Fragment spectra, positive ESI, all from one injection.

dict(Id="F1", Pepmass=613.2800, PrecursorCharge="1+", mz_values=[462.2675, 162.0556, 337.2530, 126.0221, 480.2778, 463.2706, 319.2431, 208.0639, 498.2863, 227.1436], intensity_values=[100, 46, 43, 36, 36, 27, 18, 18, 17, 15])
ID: Tentatively 3-Sulfocholyltaurine, CC(CCC(=O)NCCS(=O)(=O)O)C1CCC2C3C(O)CC4CC(OS(=O)(=O)O)CCC4(C)C3CC(O)C12C or a related isomer (C26H45NO10S2, [M+NH4]+). It comes off at 4.4 min.
Assigned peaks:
227.1436 C16H19O+
208.0639 C7H14NO4S+
162.0556 C9H8NO2+
126.0221 C2H8NO3S+
Ranked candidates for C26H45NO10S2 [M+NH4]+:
3-Sulfocholyltaurine, CC(CCC(=O)NCCS(=O)(=O)O)C1CCC2C3C(O)CC4CC(OS(=O)(=O)O)CCC4(C)C3CC(O)C12C, p=0.28
CC(CCC(=O)NCCS(=O)(=O)O)C1CCC2C3C(OS(=O)(=O)O)CC4CC(O)CCC4(C)C3CC(O)C12C, p=0.14
CC(CCC(=O)NCCS(=O)(=O)O)C1CCC2C3C(O)CC4CC(O)CCC4(C)C3CC(OS(=O)(=O)O)C12C (in silico), p=0.03
other, p=0.55

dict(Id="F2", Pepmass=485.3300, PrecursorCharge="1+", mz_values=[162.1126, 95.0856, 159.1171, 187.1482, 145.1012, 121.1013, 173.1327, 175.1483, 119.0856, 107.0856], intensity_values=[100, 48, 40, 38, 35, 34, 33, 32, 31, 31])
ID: Ion C30H45O5+, likely [M+H]+ of C30H44O5; structure open. Class: Prenol lipids. It comes off at 4.5 min.
Assigned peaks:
187.1482 C14H19+
175.1483 C13H19+
173.1327 C13H17+
159.1171 C12H15+
145.1012 C11H13+
119.0856 C9H11+
107.0856 C8H11+
95.0856 C7H11+

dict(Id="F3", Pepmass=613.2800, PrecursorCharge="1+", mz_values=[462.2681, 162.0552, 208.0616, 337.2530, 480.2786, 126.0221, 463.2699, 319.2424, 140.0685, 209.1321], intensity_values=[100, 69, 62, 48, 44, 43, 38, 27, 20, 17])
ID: Tentatively 3-Sulfocholyltaurine, CC(CCC(=O)NCCS(=O)(=O)O)C1CCC2C3C(O)CC4CC(OS(=O)(=O)O)CCC4(C)C3CC(O)C12C or a related isomer (C26H45NO10S2, [M+NH4]+). Class: Steroids and steroid derivatives. It comes off at 4.6 min.
Assigned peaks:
208.0616 C10H10NO4+
162.0552 C9H8NO2+
126.0221 C2H8NO3S+
Ranked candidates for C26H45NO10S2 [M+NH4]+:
3-Sulfocholyltaurine, CC(CCC(=O)NCCS(=O)(=O)O)C1CCC2C3C(O)CC4CC(OS(=O)(=O)O)CCC4(C)C3CC(O)C12C, p=0.14
CC(CCC(=O)NCCS(=O)(=O)O)C1CCC2C3C(OS(=O)(=O)O)CC4CC(O)CCC4(C)C3CC(O)C12C, p=0.07
CC(CCC(=O)NCCS(=O)(=O)O)C1CCC2C3C(O)CC4CC(O)CCC4(C)C3CC(OS(=O)(=O)O)C12C (in silico), p=0.03
other, p=0.76

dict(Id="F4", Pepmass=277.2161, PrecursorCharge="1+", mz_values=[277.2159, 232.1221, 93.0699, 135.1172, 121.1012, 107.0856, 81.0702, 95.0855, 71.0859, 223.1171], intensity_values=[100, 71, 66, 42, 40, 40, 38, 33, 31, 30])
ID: The ion is C18H29O2+. It comes off at 4.8 min.
Assigned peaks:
277.2159 C18H29O2+ precursor
135.1172 C10H15+
107.0856 C8H11+
95.0855 C7H11+
93.0699 C7H9+
81.0702 C6H9+
71.0859 C5H11+

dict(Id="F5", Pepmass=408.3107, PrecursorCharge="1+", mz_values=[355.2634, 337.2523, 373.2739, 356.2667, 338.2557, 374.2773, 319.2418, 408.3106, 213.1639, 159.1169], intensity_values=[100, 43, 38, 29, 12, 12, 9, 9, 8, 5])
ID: Tentatively 7alpha-hydroxy-3-oxo-5beta-cholan-24-oate, CC(CCC(=O)O)C1CCC2C3C(O)CC4CC(=O)CCC4(C)C3CCC12C or a related isomer (C24H38O4, [M+NH4]+). Class: Steroids and steroid derivatives. It comes off at 5.0 min.
Assigned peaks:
408.3106 C24H42NO4+ precursor
373.2739 C24H37O3+ (loss of H2O + NH3)
355.2634 C24H35O2+ (loss of 2 H2O + NH3)
337.2523 C24H33O+ (loss of H9NO3)
319.2418 C24H31+ (loss of H11NO4)
213.1639 C16H21+
159.1169 C12H15+
Ranked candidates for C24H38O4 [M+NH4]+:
7alpha-hydroxy-3-oxo-5beta-cholan-24-oate, CC(CCC(=O)O)C1CCC2C3C(O)CC4CC(=O)CCC4(C)C3CCC12C, p=0.41
12alpha-hydroxy-3-oxo-5beta-cholan-24-oate, CC(CCC(=O)O)C1CCC2C3CCC4CC(=O)CCC4(C)C3CC(O)C12C, p=0.24
3beta-Hydroxy-11-oxo-5beta-cholan-24-oic Acid, CC(CCC(=O)O)C1CCC2C3CCC4CC(O)CCC4(C)C3C(=O)CC12C, p=0.06
CC(CCC(=O)O)C1CCC2C3CC(=O)C4CC(O)CCC4(C)C3CCC12C, p=0.05
other, p=0.24

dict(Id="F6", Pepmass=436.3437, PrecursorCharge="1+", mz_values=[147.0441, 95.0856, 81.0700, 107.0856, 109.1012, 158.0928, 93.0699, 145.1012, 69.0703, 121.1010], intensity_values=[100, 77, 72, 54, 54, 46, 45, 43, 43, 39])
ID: Ion formula probably C26H46NO4+. A better scan would help confirm this. It comes off at 5.0 min.
Assigned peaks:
147.0441 C9H7O2+
145.1012 C11H13+
109.1012 C8H13+
107.0856 C8H11+
95.0856 C7H11+
93.0699 C7H9+
81.0700 C6H9+
69.0703 C5H9+

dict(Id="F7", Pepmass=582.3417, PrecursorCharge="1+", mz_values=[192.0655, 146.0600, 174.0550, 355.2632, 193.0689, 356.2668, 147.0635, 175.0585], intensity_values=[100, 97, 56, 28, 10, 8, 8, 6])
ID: Ion C34H48NO7+, likely [M+H]+ of C34H47NO7; structure open. A better scan would help confirm this. It comes off at 5.0 min.
Assigned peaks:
355.2632 C24H35O2+
192.0655 C10H10NO3+
174.0550 C10H8NO2+
146.0600 C9H8NO+
Ranked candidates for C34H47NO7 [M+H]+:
CC(CCC(=O)O)C1CCC2C3C(O)CC4CC(OC(=O)CC5C(=O)Nc6ccccc65)CCC4(C)C3CC(O)C12C (in silico), p=0.15
other, p=0.85

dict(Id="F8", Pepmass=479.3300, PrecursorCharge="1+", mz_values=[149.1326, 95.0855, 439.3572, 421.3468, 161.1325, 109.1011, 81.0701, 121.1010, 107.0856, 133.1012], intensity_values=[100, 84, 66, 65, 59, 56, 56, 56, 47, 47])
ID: Fragments with one fitting formula: 161.1325 C12H17+, 149.1326 C11H17+, 133.1012 C10H13+, 109.1011 C8H13+, 107.0856 C8H11+, 95.0855 C7H11+, 81.0701 C6H9+. No formula scored well. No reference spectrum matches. It comes off at 5.1 min.

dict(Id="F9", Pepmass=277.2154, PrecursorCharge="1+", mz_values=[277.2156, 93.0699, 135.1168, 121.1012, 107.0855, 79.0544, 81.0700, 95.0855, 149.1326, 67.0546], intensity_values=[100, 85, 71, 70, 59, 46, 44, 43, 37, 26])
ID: Ion formula probably C16H30NaO2+. Another ion of the same compound would help confirm this. It comes off at 5.2 min.
Assigned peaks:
277.2156 C16H30NaO2+ precursor
149.1326 C11H17+
135.1168 C10H15+
107.0855 C8H11+
95.0855 C7H11+
93.0699 C7H9+
81.0700 C6H9+
79.0544 C6H7+
67.0546 C5H7+

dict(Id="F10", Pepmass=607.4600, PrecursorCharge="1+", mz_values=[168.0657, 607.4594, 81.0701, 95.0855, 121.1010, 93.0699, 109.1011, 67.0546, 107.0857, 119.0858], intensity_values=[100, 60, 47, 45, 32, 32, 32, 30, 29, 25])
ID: Ion formula probably C36H63O7+. Another ion of the same compound would help confirm this. It comes off at 5.3 min.
Assigned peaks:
607.4594 C36H63O7+ precursor
119.0858 C9H11+
109.1011 C8H13+
107.0857 C8H11+
95.0855 C7H11+
93.0699 C7H9+
81.0701 C6H9+
67.0546 C5H7+

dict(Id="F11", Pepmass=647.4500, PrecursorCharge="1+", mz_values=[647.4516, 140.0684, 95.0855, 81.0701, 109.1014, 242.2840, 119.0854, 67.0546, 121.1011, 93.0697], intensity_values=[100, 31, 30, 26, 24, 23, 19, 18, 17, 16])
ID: Fragments with one fitting formula: 119.0854 C9H11+, 109.1014 C8H13+, 95.0855 C7H11+, 93.0697 C7H9+, 81.0701 C6H9+, 67.0546 C5H7+. No formula scored well. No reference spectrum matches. It comes off at 5.3 min.

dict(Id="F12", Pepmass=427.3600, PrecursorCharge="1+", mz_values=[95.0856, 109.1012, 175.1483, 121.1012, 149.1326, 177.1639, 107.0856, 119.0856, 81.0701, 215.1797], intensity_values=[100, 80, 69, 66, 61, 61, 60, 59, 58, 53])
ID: Ion formula probably C29H47O2+. A better scan would help confirm this. It comes off at 5.3 min.
Assigned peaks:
215.1797 C16H23+
177.1639 C13H21+
175.1483 C13H19+
149.1326 C11H17+
119.0856 C9H11+
109.1012 C8H13+
107.0856 C8H11+
95.0856 C7H11+
81.0701 C6H9+

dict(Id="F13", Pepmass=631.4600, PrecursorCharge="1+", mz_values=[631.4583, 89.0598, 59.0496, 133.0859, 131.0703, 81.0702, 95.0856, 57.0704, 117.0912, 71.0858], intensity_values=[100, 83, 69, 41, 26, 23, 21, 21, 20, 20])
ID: Fragments with one fitting formula: 95.0856 C7H11+, 89.0598 C4H9O2+, 81.0702 C6H9+, 71.0858 C5H11+, 59.0496 C3H7O+, 57.0704 C4H9+. Possible markers: 89.0598 (polyethylene glycol unit). No formula scored well. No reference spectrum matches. It comes off at 5.3 min.

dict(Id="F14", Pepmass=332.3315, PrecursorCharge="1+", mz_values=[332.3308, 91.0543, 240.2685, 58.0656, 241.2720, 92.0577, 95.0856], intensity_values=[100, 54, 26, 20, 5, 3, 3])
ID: [M]+ of C23H42N; probably Benzyl-dimethyl-tetradecylammonium, CCCCCCCCCCCCCC[N+](C)(C)Cc1ccccc1 or a near isomer. Class: Benzene and substituted derivatives. It comes off at 5.4 min.
Assigned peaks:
332.3308 C23H42N+ precursor
240.2685 C16H34N+ (loss of C7H8)
95.0856 C7H11+
91.0543 C7H7+
58.0656 C3H8N+
Ranked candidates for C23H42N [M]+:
Benzyl-dimethyl-tetradecylammonium, CCCCCCCCCCCCCC[N+](C)(C)Cc1ccccc1, p=0.82
other, p=0.18

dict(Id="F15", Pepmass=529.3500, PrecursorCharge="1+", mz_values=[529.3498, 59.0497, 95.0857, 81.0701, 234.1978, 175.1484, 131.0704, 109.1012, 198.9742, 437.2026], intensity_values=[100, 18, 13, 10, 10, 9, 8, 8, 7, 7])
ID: Tentative formulas, best first: C32H49O6+, score 0.68; C27H49N2O8+, score 0.20. Assuming C32H49O6+: peaks explained: 175.1484 C13H19+, 131.0704 C6H11O3+, 109.1012 C8H13+, 95.0857 C7H11+, 81.0701 C6H9+, 59.0497 C3H7O+. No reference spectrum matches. It comes off at 5.5 min.

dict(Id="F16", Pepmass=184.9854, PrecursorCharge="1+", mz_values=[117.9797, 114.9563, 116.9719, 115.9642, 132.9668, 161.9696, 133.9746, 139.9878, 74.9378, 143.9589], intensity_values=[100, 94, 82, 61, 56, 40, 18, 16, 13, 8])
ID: Likely inorganic or metal-containing ion. It comes off at 5.6 min.

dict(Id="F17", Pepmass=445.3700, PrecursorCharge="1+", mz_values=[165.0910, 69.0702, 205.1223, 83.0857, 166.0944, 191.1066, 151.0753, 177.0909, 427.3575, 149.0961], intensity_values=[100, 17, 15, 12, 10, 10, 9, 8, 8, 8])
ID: Ion C29H49O3+, likely [M+H]+ of C29H48O3; structure open. It comes off at 5.7 min.
Assigned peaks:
427.3575 C29H47O2+ (loss of H2O)
205.1223 C13H17O2+
191.1066 C12H15O2+
177.0909 C11H13O2+
165.0910 C10H13O2+
151.0753 C9H11O2+
149.0961 C10H13O+
83.0857 C6H11+
69.0702 C5H9+
Ranked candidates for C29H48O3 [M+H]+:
Cc1c(C)c2c(c(C)c1O)CC(=O)C(C)(CCCC(C)CCCC(C)CCCC(C)C)O2, p=0.09
Cc1c(C)c2c(c(C)c1O)CCC(C)(CCCC(C)CCCC(C)CCCC1(C)CO1)O2 (in silico), p=0.07
Cc1c(C)c2c(c(C)c1O)CCC(C)(CCCC(C)CCCC(C)CCC1OC1(C)C)O2 (in silico), p=0.03
other, p=0.81

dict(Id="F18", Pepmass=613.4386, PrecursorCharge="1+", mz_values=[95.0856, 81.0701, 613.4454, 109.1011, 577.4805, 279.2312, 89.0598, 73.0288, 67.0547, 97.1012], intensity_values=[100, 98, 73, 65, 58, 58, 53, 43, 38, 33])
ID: Ion C36H62NaO6+, likely [M+Na]+ of C36H62O6; structure open. It comes off at 5.8 min.
Assigned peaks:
613.4454 C36H62NaO6+ precursor
109.1011 C8H13+
97.1012 C7H13+
95.0856 C7H11+
81.0701 C6H9+
73.0288 C3H5O2+
67.0547 C5H7+

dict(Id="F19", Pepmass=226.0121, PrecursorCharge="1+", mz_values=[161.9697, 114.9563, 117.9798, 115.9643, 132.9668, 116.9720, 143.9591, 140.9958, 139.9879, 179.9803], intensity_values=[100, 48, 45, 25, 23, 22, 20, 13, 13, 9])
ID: Likely inorganic or metal-containing ion. It comes off at 5.8 min.

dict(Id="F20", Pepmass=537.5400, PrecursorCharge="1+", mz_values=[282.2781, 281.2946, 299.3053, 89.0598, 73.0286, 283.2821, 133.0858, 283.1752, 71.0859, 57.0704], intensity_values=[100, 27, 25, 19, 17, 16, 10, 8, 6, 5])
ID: Tentatively N-[2-(hexadecanoylamino)ethyl]hexadecanamide, CCCCCCCCCCCCCCCC(=O)NCCNC(=O)CCCCCCCCCCCCCCC or a related isomer (C34H68N2O2, [M+H]+). Class: Fatty Acyls. It comes off at 5.9 min.
Assigned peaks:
299.3053 C18H39N2O+
282.2781 C18H36NO+
281.2946 C18H37N2+
73.0286 C3H5O2+
71.0859 C5H11+
57.0704 C4H9+
Ranked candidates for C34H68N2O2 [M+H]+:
N-[2-(hexadecanoylamino)ethyl]hexadecanamide, CCCCCCCCCCCCCCCC(=O)NCCNC(=O)CCCCCCCCCCCCCCC, p=0.40
other, p=0.60

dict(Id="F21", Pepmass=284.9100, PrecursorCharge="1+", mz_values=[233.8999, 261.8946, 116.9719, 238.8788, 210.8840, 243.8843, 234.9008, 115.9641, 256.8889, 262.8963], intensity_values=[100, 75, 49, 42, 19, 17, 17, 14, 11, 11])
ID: Likely inorganic or metal-containing ion. It comes off at 5.9 min.

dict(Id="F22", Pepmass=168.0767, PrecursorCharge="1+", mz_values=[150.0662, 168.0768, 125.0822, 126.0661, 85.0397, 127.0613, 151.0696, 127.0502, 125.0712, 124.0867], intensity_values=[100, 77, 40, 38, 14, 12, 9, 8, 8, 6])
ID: Ion C7H10N3O2+, likely [M+H]+ of C7H9N3O2; structure open. It comes off at 5.9 min.
Assigned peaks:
168.0768 C7H10N3O2+ precursor
150.0662 C7H8N3O+ (loss of H2O)
127.0502 C5H7N2O2+ (loss of C2H3N)
126.0661 C5H8N3O+ (loss of C2H2O)
125.0712 C6H9N2O+ (loss of HNCO)
124.0867 C6H10N3+ (loss of CO2)
85.0397 C3H5N2O+ (loss of C4H5NO)

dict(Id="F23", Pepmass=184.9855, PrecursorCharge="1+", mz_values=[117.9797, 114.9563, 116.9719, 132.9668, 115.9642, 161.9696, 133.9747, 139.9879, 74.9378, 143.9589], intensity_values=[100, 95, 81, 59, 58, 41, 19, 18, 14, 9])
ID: Likely inorganic or metal-containing ion. It comes off at 6.0 min.

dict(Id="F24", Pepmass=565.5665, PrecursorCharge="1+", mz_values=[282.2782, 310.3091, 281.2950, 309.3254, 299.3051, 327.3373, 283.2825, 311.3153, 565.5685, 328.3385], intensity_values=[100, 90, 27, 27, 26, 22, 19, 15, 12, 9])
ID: [M+H]+ of C36H72N2O2; probably N-[2-(hexadecanoylamino)ethyl]octadecanamide, CCCCCCCCCCCCCCCCCC(=O)NCCNC(=O)CCCCCCCCCCCCCCC or a near isomer. It comes off at 6.0 min.
Assigned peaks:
565.5685 C36H73N2O2+ precursor
327.3373 C20H43N2O+
310.3091 C20H40NO+
309.3254 C20H41N2+
299.3051 C18H39N2O+
282.2782 C18H36NO+
281.2950 C18H37N2+
Ranked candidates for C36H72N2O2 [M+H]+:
N-[2-(hexadecanoylamino)ethyl]octadecanamide, CCCCCCCCCCCCCCCCCC(=O)NCCNC(=O)CCCCCCCCCCCCCCC, p=0.73
other, p=0.27

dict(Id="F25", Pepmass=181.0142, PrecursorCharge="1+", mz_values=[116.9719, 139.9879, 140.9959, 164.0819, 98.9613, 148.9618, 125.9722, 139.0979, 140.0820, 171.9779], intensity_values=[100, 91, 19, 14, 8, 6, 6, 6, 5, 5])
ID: Probably not a sample metabolite as such: nickel adduct ion, NiC6H9N3+. It comes off at 6.0 min.

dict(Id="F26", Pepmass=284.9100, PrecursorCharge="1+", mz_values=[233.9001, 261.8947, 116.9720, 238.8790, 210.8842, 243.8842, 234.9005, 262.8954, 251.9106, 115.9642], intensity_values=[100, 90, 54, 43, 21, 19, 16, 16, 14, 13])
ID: Likely inorganic or metal-containing ion. It comes off at 6.1 min.

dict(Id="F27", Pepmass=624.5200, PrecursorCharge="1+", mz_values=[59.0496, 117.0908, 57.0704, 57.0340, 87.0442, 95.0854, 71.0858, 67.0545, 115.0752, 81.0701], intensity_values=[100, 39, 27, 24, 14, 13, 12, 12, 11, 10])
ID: Ion formula probably C37H70NO6+. It comes off at 6.1 min.
Assigned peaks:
117.0908 C6H13O2+
115.0752 C6H11O2+
95.0854 C7H11+
87.0442 C4H7O2+
81.0701 C6H9+
71.0858 C5H11+
67.0545 C5H7+
59.0496 C3H7O+
57.0704 C4H9+
57.0340 C3H5O+
Ranked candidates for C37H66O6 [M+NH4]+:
Membranacin, CCCCCCCCCCC(O)C1CCC(C2CCC(C(O)CCCCCCCCCCCCC3=CC(C)OC3=O)O2)O1, p=0.15
other, p=0.85

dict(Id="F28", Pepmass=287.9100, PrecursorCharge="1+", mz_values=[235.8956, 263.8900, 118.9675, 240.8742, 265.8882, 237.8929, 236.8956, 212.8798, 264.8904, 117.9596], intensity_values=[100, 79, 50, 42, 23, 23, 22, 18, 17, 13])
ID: Likely inorganic or metal-containing ion. It comes off at 6.1 min.

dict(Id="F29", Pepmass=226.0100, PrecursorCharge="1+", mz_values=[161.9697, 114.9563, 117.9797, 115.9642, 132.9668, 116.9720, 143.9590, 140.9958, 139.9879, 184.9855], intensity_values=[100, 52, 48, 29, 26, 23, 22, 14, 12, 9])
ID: Likely inorganic or metal-containing ion. It comes off at 6.2 min.

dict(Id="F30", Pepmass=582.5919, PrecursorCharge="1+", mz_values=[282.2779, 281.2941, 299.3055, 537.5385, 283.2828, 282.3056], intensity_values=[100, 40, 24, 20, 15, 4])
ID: Ion formula probably C36H76N3O2+. It comes off at 6.2 min.
Assigned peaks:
537.5385 C34H69N2O2+ (loss of C2H7N)
299.3055 C18H39N2O+
282.2779 C18H36NO+
281.2941 C18H37N2+
Ranked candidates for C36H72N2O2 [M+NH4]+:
N-[2-(hexadecanoylamino)ethyl]octadecanamide, CCCCCCCCCCCCCCCCCC(=O)NCCNC(=O)CCCCCCCCCCCCCCC, p=0.16
other, p=0.84

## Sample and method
Sample origin: Mus musculus
Mass spectrometer: Q Exactive
Preparation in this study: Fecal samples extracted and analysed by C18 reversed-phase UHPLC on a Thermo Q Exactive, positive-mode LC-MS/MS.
Sample metadata: material: feces; strain: C57BL/6N; medium: regular chow diet; treatment: control (no sleep disruption); method: C18 RP UHPLC, Q Exactive, positive mode; latitude and longitude as deposited: 42.06 N, 87.67 W; time: day 4 of sleep disruption
Data set: ONR MouseStudy
